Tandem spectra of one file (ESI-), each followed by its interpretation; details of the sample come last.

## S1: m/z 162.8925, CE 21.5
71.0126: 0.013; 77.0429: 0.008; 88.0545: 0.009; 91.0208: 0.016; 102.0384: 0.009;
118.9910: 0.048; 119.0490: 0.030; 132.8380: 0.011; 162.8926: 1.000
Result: Reads as inorganic or metal-containing ion. This scan alone may not settle the call. (p = 0.78). Retention time: 2273 s.

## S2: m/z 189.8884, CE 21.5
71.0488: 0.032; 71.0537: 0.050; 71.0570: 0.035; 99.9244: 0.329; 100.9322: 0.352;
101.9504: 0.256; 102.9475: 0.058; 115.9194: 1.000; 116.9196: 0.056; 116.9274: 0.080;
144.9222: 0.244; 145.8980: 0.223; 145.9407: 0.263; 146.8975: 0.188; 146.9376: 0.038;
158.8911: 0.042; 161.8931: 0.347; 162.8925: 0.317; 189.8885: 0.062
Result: Reads as inorganic or metal-containing ion. (p = 0.80) The spectrum may be mixed. Retention time: 2350 s.

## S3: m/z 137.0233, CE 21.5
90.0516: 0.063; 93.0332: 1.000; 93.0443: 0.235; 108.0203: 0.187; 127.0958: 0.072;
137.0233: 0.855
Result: Precursor loses CO2 to 93.0332. Retention time: 2298 s.

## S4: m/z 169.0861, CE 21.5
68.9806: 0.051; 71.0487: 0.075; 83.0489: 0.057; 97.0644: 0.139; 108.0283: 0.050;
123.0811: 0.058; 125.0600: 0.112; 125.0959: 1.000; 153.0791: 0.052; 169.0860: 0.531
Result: Precursor loses CO2 to 125.0959. Retention time: 2173 s.

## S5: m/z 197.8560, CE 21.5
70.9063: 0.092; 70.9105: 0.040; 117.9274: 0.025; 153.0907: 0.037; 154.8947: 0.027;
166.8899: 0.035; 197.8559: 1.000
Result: Reads as inorganic or metal-containing ion. (p = 0.65). Retention time: 2317 s.

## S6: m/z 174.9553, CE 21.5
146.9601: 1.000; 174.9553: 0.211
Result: Reads as calcium adduct ion (CaC3H3O6-). (p = 0.89). Retention time: 2361 s.

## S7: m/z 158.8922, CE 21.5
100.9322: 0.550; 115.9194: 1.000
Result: Reads as inorganic or metal-containing ion. (p = 0.80) The spectrum may be mixed. Retention time: 2348 s.

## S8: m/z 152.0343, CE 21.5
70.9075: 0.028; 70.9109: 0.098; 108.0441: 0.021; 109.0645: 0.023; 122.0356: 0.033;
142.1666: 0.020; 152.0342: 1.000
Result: Precursor loses CO2 to 108.0441. Retention time: 2161 s.

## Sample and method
Sample origin: Solanum lycopersicum
Acquired on: Thermo Q Exactive Plus Orbitrap
Preparation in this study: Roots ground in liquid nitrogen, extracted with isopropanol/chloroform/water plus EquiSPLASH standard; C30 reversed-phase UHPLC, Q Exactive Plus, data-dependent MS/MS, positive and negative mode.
Method: C30 reversed phase, negative mode
Extract: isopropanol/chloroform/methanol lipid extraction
Material: roots
Treatment: control (no waterlogging)
Strain: Moneymaker
Data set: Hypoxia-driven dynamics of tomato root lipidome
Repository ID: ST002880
